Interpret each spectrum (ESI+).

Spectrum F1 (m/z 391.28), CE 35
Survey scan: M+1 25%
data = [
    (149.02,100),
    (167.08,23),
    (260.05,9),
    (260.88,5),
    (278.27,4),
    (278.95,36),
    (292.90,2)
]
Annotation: Best ion formula, uncertain: C24H39O4+. RT = 8.2 min

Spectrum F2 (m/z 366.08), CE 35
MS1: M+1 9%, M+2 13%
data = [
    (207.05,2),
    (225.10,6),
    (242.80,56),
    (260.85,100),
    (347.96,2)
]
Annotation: Reads as inorganic or metal-containing ion. RT = 5.6 min

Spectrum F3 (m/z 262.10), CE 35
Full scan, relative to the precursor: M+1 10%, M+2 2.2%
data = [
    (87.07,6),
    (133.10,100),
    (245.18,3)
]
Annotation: Best ion formula, uncertain: C9H16N3O6+. RT = 6.0 min

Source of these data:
Listed for the study as a whole: Physcomitrium patens, blank sample
Acquired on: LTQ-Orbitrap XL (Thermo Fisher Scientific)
Sample metadata: organism: Physcomitrium patens; strain: Gransden; treatment: 18O treatment; tissue: gametophore
Project: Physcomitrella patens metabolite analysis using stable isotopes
